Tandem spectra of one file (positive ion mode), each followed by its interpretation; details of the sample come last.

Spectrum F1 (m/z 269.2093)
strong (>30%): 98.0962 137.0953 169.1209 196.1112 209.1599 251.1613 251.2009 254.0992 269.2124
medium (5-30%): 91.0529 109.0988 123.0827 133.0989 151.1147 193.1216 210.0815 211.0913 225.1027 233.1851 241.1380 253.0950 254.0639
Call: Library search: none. No confident formula. Mass differences fit H2O to 251.2009. It comes off at 0.6 min.

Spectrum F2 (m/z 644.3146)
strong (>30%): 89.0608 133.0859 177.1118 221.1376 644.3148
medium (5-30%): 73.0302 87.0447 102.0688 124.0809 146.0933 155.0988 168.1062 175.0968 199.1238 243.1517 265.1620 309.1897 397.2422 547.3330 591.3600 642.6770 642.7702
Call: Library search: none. No confident formula. Low-mass fragments fit 89.0608 C4H9O2+, 87.0447 C4H7O2+. Commonly read as 89.0608 (polyethylene glycol unit), though other structures fit. It comes off at 0.3 min.

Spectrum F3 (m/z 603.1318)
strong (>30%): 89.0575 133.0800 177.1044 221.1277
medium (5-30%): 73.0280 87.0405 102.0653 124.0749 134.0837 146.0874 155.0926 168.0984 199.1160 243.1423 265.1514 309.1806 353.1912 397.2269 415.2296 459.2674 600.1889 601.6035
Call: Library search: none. No confident formula. Low-mass fragments fit 155.0926 C6H11N4O+, 73.0280 C3H5O2+. It comes off at 0.3 min.

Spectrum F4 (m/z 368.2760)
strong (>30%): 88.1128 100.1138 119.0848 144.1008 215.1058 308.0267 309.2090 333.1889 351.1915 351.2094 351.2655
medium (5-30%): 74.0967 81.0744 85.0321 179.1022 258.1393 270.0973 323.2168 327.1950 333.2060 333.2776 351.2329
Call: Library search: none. No confident formula. Low-mass fragments fit 88.1128 C5H14N+, 74.0967 C4H12N+. It comes off at 0.7 min.

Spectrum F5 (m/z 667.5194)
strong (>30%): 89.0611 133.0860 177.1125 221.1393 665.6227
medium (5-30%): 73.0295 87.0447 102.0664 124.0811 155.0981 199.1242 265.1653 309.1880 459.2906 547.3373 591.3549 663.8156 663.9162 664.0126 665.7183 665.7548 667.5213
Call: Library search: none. No confident formula. Low-mass fragments fit 87.0447 C4H7O2+, 73.0295 C3H5O2+. It comes off at 0.3 min.

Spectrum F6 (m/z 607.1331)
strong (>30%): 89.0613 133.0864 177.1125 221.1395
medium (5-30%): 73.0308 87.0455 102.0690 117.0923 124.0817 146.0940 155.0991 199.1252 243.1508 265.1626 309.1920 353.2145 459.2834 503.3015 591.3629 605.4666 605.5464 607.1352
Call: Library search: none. No confident formula. Low-mass fragments fit 117.0923 C6H13O2+. It comes off at 0.3 min.

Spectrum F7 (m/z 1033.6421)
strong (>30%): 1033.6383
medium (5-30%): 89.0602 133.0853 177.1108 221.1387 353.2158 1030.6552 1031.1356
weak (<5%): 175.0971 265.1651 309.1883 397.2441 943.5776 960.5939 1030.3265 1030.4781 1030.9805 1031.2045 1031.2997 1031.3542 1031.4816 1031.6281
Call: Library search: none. No confident formula. Low-mass fragments fit 89.0602 C4H9O2+. Commonly read as 89.0602 (polyethylene glycol unit), though other structures fit. It comes off at 0.3 min.

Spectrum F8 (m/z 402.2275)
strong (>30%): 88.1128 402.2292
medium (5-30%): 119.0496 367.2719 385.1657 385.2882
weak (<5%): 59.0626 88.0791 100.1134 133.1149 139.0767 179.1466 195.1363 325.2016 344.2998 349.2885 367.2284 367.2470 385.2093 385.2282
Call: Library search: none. Ranked ion formulas (unconfirmed): C23H32NO5+, score 0.67. Top candidate: [M+H]+ of C23H31NO5. Assuming C23H32NO5+: fragments: 119.0496 C8H7O+, 88.1128 C5H14N+. It comes off at 0.7 min.

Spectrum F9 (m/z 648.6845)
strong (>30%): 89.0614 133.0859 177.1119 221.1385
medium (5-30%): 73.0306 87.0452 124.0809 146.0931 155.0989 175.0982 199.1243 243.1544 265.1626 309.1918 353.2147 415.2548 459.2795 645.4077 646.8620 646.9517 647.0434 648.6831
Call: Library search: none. No confident formula. Low-mass fragments fit 87.0452 C4H7O2+. It comes off at 0.3 min.

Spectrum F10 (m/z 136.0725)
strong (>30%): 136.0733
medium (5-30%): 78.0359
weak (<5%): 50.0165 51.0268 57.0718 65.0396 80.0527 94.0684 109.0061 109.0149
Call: Best ion formula, uncertain: C6H11NNaO+. This ion alone may not settle the call. It comes off at 0.4 min.

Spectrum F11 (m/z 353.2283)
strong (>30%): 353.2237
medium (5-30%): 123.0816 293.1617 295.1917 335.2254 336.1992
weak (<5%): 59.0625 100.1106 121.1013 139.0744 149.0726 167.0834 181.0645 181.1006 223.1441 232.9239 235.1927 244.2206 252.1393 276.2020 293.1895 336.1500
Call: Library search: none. No confident formula. Low-mass fragments fit 123.0816 C8H11O+, 121.1013 C9H13+. It comes off at 0.6 min.

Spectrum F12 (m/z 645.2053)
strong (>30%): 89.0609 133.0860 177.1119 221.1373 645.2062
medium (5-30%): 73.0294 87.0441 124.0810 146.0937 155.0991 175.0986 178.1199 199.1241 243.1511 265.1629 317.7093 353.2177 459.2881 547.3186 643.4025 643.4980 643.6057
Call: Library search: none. No confident formula. Low-mass fragments fit 89.0609 C4H9O2+, 87.0441 C4H7O2+, 73.0294 C3H5O2+. Commonly read as 89.0609 (polyethylene glycol unit), though other structures fit. It comes off at 0.3 min.

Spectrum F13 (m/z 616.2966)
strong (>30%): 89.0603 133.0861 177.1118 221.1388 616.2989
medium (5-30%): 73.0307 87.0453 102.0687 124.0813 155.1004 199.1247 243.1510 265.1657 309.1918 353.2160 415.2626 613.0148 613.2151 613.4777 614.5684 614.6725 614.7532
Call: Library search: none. No confident formula. Low-mass fragments fit 89.0603 C4H9O2+, 87.0453 C4H7O2+. Commonly read as 89.0603 (polyethylene glycol unit), though other structures fit. It comes off at 0.3 min.

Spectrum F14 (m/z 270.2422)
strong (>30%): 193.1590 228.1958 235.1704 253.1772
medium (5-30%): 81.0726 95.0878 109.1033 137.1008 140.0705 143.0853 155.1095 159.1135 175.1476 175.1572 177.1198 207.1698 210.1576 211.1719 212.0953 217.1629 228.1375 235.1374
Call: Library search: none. No confident formula. Mass differences fit C3H6 to 228.1958. It comes off at 0.6 min.

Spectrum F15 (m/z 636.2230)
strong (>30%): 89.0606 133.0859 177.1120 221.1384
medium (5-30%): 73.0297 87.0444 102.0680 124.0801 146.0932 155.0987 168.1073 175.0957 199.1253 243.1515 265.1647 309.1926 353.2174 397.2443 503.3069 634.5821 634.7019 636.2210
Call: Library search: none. No confident formula. Low-mass fragments fit 89.0606 C4H9O2+, 87.0444 C4H7O2+. Commonly read as 89.0606 (polyethylene glycol unit), though other structures fit. It comes off at 0.3 min.

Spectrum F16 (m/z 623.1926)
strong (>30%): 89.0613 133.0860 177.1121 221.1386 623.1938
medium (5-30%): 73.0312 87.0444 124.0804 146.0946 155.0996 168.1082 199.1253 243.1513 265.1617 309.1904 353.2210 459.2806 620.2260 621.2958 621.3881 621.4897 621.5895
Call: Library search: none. No confident formula. Low-mass fragments fit 87.0444 C4H7O2+. It comes off at 0.3 min.

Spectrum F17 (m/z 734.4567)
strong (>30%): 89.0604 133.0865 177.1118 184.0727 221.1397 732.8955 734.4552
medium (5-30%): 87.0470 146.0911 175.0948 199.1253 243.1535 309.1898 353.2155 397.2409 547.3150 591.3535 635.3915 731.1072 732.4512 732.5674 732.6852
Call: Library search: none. No confident formula. Low-mass fragments fit 133.0865 C6H13O3+, 89.0604 C4H9O2+. Commonly read as 133.0865 (polyethylene glycol unit), 89.0604 (polyethylene glycol unit), though other structures fit. It comes off at 0.3 min.

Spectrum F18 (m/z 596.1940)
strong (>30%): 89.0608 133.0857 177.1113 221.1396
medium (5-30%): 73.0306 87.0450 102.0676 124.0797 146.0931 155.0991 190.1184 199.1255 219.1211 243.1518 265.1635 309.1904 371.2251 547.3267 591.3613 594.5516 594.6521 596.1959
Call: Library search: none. No confident formula. Low-mass fragments fit 89.0608 C4H9O2+, 87.0450 C4H7O2+. Commonly read as 89.0608 (polyethylene glycol unit), though other structures fit. It comes off at 0.3 min.

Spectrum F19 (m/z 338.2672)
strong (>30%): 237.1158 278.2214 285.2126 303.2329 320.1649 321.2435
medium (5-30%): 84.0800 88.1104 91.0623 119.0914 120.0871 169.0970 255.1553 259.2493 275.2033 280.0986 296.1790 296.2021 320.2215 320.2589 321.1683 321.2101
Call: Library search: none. No confident formula. Mass differences fit H2O to 320.2589. Low-mass fragments fit 84.0800 C5H10N+. It comes off at 0.8 min.

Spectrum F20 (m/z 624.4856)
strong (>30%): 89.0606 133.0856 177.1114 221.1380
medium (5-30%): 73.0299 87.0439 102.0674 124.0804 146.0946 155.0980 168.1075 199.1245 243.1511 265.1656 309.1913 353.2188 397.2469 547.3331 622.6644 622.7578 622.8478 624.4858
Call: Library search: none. No confident formula. Low-mass fragments fit 89.0606 C4H9O2+, 87.0439 C4H7O2+. Commonly read as 89.0606 (polyethylene glycol unit), though other structures fit. It comes off at 0.3 min.

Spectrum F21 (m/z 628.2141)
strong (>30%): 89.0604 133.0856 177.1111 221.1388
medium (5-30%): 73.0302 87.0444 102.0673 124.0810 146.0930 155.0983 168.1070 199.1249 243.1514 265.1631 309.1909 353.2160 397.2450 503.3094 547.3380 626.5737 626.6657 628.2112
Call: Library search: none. No confident formula. Low-mass fragments fit 89.0604 C4H9O2+, 87.0444 C4H7O2+. Commonly read as 89.0604 (polyethylene glycol unit), though other structures fit. It comes off at 0.3 min.

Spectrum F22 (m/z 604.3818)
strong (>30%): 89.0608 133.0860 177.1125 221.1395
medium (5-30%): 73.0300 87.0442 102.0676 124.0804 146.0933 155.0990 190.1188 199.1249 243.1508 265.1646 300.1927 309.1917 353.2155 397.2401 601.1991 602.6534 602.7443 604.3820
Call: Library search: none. No confident formula. Low-mass fragments fit 89.0608 C4H9O2+, 87.0442 C4H7O2+. Commonly read as 89.0608 (polyethylene glycol unit), though other structures fit. It comes off at 0.3 min.

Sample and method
Organism: Mus musculus
Sample metadata: health: diabetic; genotype: db/db; enos background: +/+; material: kidney
Dataset: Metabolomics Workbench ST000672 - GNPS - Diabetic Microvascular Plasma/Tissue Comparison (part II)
